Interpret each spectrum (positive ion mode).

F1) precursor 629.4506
90.9743:46 95.0826:37 119.0882:21 133.1000:22 137.1335:19 147.1189:35 161.1316:43 [C12H17+] 180.1090:20 200.1292:30 [C10H18NO3+] 200.1537:25 225.0522:29 226.9590:44 233.0758:410 [C8H13N2O6+] 234.0791:44 235.0880:24 255.1607:24 275.9601:20 283.2652:24 289.1741:29 [C13H25N2O5+] 319.1859:24 [C14H27N2O6+] 331.2364:19 [C20H31N2O2+] 338.1195:20 397.3257:19 397.3777:25 [C24H49N2O2+] 398.3849:30 400.1910:22 405.2249:20 [C23H33O6+] 486.3531:27 559.3962:19 [C34H55O6+ (loss of C3H6N2)] 559.5146:39 560.5243:26 567.5750:22 590.9843:19 627.4919:24 629.4542:999 [precursor]
-> Best ion formula, uncertain: C37H61N2O6+. This scan alone may not settle the call. Elutes at 10.8 min.

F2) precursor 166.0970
83.0577:26 99.0796:27 107.0639:16 123.0904:30 124.0866:760 [C6H10N3+ (loss of C2H2O)] 124.9155:19 125.0719:119 125.0880:71 137.1093:41 138.9932:20 148.0882:48 166.0979:999 [precursor]
-> Ion C8H12N3O+, likely [M+H]+ of C8H11N3O; structure open. Class: Organonitrogen compounds. This scan alone may not settle the call. Elutes at 11.0 min.

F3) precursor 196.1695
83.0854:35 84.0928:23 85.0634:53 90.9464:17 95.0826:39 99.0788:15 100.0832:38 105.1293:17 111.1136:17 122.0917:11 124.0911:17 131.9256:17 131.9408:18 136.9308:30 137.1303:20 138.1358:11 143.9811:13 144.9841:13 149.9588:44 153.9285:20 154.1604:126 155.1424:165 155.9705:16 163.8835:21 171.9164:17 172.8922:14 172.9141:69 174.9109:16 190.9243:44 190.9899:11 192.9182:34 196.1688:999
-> Composition C12H22NO+; not identified further. Elutes at 11.1 min.

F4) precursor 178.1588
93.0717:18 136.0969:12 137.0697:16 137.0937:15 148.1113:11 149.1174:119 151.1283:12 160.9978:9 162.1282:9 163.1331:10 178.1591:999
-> Best ion formula, uncertain: C12H20N+. Elutes at 11.0 min.

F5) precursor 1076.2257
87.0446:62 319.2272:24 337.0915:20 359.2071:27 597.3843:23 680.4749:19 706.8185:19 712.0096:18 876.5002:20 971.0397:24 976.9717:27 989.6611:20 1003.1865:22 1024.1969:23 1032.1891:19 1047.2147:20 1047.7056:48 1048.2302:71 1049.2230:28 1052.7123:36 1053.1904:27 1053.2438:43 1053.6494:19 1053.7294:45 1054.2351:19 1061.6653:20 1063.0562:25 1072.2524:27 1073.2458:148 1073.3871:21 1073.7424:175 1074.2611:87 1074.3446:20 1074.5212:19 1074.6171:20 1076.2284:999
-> Mass differences fit CO to 1048.2302. Fragments with one fitting formula: 87.0446 C4H7O2+. Elutes at 10.7 min.

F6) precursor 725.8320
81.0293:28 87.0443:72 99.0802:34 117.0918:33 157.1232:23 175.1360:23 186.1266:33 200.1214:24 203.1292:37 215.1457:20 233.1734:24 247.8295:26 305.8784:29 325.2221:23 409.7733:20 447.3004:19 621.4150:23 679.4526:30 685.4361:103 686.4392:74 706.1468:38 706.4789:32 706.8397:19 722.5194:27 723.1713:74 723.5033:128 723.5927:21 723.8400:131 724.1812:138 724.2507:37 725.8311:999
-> Fragments with one fitting formula: 157.1232 C9H17O2+, 117.0918 C6H13O2+, 87.0443 C4H7O2+. Elutes at 10.8 min.

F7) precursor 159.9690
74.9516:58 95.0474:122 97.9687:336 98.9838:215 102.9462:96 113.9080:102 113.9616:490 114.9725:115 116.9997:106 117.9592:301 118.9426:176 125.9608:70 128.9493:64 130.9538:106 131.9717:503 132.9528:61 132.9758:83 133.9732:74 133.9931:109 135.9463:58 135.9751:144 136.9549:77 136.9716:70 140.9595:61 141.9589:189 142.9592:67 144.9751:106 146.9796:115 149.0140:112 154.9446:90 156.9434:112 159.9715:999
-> Likely inorganic or metal-containing ion. Elutes at 11.1 min.

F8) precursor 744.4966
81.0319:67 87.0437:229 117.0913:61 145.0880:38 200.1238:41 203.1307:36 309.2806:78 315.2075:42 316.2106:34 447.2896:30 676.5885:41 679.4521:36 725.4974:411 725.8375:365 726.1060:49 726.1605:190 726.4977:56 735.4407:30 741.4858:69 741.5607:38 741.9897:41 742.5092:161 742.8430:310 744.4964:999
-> Fragments with one fitting formula: 117.0913 C6H13O2+, 87.0437 C4H7O2+. Elutes at 10.9 min.

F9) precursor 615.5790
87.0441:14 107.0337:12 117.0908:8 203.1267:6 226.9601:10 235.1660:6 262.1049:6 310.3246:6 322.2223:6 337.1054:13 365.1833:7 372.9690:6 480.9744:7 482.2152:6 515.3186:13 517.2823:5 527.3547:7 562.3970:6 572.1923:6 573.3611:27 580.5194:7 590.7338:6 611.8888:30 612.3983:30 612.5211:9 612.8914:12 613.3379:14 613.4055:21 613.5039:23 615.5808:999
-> Best ion formula, uncertain: C38H76N2NaO2+. Another ion of the same compound would help confirm this. Elutes at 10.8 min.

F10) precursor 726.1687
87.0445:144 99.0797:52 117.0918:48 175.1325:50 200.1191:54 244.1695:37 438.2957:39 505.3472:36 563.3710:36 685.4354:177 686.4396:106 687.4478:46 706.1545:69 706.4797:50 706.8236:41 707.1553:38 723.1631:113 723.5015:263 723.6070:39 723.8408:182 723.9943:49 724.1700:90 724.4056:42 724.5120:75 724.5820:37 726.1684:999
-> Fragments with one fitting formula: 117.0918 C6H13O2+, 87.0445 C4H7O2+. Elutes at 10.7 min.

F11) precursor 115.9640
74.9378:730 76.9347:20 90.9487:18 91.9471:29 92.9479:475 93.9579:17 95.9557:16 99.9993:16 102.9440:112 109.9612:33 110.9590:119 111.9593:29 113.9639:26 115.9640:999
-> Likely inorganic or metal-containing ion. Elutes at 11.1 min.

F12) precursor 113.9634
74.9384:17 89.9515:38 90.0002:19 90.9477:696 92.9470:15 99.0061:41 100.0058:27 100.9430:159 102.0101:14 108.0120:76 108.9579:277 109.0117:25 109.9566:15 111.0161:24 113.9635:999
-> Likely inorganic or metal-containing ion. Elutes at 11.1 min.

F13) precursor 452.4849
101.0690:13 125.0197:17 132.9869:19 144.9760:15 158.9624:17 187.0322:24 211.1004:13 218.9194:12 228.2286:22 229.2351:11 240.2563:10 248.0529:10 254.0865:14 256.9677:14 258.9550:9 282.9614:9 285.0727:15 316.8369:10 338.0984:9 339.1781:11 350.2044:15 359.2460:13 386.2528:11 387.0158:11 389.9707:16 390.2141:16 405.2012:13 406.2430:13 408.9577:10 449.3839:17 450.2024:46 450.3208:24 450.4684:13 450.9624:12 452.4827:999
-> Best ion formula, uncertain: C30H62NO+. This scan alone may not settle the call. Elutes at 10.7 min.

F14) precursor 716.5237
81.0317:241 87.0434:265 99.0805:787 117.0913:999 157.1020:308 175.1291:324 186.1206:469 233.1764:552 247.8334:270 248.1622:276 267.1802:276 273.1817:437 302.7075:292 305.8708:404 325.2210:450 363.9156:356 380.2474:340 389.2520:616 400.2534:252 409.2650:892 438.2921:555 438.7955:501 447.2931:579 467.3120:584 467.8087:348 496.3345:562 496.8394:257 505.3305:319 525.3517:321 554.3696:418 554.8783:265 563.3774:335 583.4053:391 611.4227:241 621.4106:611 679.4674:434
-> Fragments with one fitting formula: 157.1020 C12H13+, 117.0913 C6H13O2+, 99.0805 C6H11O+, 87.0434 C4H7O2+. Elutes at 10.9 min.

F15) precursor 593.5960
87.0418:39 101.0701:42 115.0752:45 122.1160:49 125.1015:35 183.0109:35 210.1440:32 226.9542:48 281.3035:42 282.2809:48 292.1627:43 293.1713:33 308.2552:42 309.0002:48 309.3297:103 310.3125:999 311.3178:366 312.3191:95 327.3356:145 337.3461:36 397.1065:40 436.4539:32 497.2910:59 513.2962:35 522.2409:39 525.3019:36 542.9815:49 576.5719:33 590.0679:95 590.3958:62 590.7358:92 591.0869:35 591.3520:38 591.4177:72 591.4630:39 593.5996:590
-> Best ion formula, uncertain: C38H77N2O2+. Elutes at 10.8 min.

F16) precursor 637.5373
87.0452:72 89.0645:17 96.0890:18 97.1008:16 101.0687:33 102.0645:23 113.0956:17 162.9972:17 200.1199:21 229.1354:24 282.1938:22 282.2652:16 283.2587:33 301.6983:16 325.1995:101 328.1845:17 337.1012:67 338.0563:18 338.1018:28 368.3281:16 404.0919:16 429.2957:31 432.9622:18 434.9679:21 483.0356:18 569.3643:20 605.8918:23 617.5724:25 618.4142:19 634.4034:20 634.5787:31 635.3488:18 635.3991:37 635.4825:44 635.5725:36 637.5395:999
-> Likely inorganic or metal-containing ion. This scan alone may not settle the call. Elutes at 10.9 min.

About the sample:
Source: Homo sapiens
Acquired on: maXis
Sample: material: feces
Title: Danone fermentation study
